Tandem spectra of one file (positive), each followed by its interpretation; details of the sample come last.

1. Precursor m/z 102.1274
46.0651 <6> = C2H8N+
58.0652 <10> = C3H8N+
73.9405 <6>
74.0964 <11> = C4H12N+
102.1275 <100> = precursor
Best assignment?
Likely Triethylamine, CCN(CC)CC (C6H15N, [M+H]+). Likely class: Organonitrogen compounds. It comes off at 836 s. Energy setting: 50.
Ranked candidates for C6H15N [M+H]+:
  Triethylamine, CCN(CC)CC: 70%
  none of these: 30%

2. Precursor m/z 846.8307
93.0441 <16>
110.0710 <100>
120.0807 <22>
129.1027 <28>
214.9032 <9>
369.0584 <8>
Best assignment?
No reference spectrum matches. No formula scored well. Low-mass fragments fit 120.0807 C8H10N+, 110.0710 C5H8N3+. Possible markers: 120.0807 (phenylalanine immonium), 110.0710 (histidine immonium). The spectrum may be mixed. It comes off at 837 s. Energy setting: 50.

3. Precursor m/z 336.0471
84.0807 <8> = C5H10N+
95.1122 <9>
97.0284 <55> = C5H5O2+
124.0392 <100> = C6H6NO2+
137.8614 <9>
Annotation?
Likely nicotinate mononucleotide, O=C([O-])c1ccc[n+](C2OC(COP(=O)(O)O)C(O)C2O)c1 (C11H14NO9P, [M+H]+). It comes off at 837 s. Energy setting: 50.
Ranked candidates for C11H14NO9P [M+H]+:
  nicotinate mononucleotide, O=C([O-])c1ccc[n+](C2OC(COP(=O)(O)O)C(O)C2O)c1: 84%
  none of these: 16%

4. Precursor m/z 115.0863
44.0494 <7> = C2H6N+
55.0541 <28> = C4H7+
70.0650 <82> = C4H8N+
72.0807 <100> = C4H10N+
97.0758 <9> = C5H9N2+
98.0971 <6>
115.0860 <25> = precursor
Identity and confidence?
Ion C5H11N2O+, likely [M+H]+ of C5H10N2O; structure open. Likely class: Carboxylic acids and derivatives. The spectrum may be mixed. It comes off at 837 s. Energy setting: 50.
Ranked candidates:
  3-aminopiperidin-2-one, NC1CCCNC1=O as [M+H]+: 46%
  Ornithine, NCCCC(N)C(=O)O as [M+H-H2O]+: 18%
  none of these: 36%

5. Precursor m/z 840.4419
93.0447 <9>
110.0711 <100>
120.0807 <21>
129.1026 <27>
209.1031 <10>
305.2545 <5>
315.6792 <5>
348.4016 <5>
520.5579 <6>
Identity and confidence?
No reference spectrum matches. No formula scored well. Low-mass fragments fit 120.0807 C8H10N+, 110.0711 C5H8N3+, 93.0447 C5H5N2+. Possible markers: 120.0807 (phenylalanine immonium), 110.0711 (histidine immonium). The spectrum may be mixed. It comes off at 837 s. Energy setting: 50.

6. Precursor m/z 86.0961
66.9709 <24>
69.0700 <39> = C5H9+
86.0963 <100> = precursor
Best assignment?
Composition C5H12N+; not identified further. This scan alone may not settle the call. It comes off at 838 s. Energy setting: 50.

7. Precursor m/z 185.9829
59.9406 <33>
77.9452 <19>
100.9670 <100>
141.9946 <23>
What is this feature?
Reads as inorganic or metal-containing ion. It comes off at 838 s. Energy setting: 50.

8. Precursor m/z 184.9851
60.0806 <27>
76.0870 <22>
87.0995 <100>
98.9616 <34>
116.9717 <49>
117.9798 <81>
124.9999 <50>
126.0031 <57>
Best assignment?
Reads as inorganic or metal-containing ion. This scan alone may not settle the call. The spectrum may be mixed. It comes off at 838 s. Energy setting: 50.

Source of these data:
Organism or sample type: Plasmodium falciparum in human red blood cells
Mass spectrometer: Thermo Orbitrap Exploris 240
Sample: material: red blood cells; strain: PfD7-GFP; dose: 41 µM; time: 8 h; health: infected; chromatography: HILIC; Atlantis Premier BEH Z-HILIC (100 x 2.1mm, 1.7um)
Data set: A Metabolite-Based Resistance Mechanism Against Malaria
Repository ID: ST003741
